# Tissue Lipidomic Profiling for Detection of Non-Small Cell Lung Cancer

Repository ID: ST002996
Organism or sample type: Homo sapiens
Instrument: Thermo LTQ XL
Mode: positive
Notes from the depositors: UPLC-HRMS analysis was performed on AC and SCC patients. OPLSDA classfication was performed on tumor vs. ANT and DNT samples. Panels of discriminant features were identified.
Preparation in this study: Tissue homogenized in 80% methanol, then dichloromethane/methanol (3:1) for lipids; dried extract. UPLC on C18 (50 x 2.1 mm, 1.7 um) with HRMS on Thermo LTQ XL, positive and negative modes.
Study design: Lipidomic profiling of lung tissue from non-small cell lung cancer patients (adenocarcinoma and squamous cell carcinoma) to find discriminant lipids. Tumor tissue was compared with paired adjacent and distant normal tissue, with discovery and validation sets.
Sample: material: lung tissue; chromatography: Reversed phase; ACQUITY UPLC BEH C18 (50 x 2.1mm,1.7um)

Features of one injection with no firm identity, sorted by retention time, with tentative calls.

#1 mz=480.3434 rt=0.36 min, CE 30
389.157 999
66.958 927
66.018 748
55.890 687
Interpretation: Ion formula probably C24H51NO6P+. A better scan would help confirm this. Much of the strong signal is not assigned to this ion.

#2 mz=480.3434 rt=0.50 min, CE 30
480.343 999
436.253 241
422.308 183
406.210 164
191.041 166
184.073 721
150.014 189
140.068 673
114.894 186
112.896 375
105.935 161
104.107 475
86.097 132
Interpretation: Probably LPC O-16:1, C24H50NO6P, as [M+H]+.

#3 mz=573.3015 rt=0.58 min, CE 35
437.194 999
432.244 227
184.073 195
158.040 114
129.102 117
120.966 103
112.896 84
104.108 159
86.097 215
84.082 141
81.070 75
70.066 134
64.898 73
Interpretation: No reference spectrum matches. No formula scored well.

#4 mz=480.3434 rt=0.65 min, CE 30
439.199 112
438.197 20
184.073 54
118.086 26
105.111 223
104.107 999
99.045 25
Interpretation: Tentatively the lipid LPC O-16:1 (C24H50NO6P, [M+H]+). A better scan would help confirm this. Estimated probability 0.64.

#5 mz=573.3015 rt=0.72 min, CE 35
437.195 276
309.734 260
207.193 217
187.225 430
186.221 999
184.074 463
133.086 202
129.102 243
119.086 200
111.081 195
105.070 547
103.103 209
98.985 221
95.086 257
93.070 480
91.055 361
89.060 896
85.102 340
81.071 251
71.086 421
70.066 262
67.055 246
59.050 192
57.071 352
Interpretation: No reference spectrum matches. No formula scored well.

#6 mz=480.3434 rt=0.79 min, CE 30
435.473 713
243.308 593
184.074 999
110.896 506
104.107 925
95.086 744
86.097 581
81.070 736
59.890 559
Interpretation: Likely formula C24H50NO6P ([M+H]+, ion C24H51NO6P+). Class: Glycerophospholipids. Estimated probability 0.84.

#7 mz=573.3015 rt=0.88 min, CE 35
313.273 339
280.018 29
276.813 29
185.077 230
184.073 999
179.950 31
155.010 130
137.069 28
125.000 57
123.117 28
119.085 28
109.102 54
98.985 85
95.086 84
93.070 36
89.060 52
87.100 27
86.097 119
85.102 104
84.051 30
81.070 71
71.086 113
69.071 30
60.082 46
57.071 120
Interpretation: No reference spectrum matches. No formula scored well.

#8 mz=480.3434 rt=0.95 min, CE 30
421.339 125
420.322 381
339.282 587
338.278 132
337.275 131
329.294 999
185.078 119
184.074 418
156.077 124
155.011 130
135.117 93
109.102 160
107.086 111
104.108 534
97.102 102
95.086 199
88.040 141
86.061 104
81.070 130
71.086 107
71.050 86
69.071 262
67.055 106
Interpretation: Ion formula probably C24H51NO6P+. Class: Glycerophospholipids. A better scan would help confirm this. Estimated probability 0.89.

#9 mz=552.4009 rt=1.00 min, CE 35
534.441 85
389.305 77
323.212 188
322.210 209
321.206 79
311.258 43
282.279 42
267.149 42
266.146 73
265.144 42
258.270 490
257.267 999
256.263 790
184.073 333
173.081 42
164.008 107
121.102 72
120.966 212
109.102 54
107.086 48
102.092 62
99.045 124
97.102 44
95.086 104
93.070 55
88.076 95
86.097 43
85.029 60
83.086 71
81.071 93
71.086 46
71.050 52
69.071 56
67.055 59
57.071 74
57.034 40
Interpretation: Ion formula probably C28H59NO7P+. A better scan would help confirm this.

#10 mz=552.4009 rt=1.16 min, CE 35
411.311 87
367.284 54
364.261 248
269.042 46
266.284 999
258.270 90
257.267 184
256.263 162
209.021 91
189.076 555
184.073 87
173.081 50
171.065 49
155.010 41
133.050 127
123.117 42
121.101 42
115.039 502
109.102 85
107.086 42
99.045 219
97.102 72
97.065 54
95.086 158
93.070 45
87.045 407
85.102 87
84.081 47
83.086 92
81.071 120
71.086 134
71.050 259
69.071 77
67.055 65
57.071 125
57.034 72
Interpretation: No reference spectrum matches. Ranked ion formulas (unconfirmed): C28H59NO7P+ (68% of fragment height).

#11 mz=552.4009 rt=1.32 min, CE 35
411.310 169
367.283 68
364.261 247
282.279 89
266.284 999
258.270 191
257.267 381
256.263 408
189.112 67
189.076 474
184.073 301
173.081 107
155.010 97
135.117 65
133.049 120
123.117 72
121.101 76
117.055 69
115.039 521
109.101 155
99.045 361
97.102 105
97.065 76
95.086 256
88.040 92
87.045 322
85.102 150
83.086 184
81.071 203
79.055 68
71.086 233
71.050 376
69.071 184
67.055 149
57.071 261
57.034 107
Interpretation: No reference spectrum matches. Ranked ion formulas (unconfirmed): C28H59NO7P+ (54% of fragment height).

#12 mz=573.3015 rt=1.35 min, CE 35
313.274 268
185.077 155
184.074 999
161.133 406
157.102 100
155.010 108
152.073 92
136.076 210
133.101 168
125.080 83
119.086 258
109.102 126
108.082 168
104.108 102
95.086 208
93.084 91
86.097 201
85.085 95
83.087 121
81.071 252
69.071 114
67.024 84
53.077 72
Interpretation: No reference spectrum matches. No formula scored well.

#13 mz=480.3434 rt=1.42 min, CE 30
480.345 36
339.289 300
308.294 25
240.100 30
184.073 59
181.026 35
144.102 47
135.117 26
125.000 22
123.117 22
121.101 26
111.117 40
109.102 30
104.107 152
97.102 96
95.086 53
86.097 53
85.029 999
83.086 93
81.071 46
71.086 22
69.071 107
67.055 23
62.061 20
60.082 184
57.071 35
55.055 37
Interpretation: Likely formula C24H50NO6P ([M+H]+, ion C24H51NO6P+). Class: Glycerophospholipids. A better scan would help confirm this. Estimated probability 0.91. The spectrum may be mixed.

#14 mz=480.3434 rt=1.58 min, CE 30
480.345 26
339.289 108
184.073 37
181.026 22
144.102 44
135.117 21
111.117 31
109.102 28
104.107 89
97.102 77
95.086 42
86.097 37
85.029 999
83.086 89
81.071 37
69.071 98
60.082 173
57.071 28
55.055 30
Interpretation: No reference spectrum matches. No formula scored well.

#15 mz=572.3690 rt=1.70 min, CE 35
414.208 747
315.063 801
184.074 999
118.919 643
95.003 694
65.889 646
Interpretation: Composition C28H56NNaO7P+; not identified further. This ion alone may not settle the call. Much of the strong signal is not assigned to this ion.
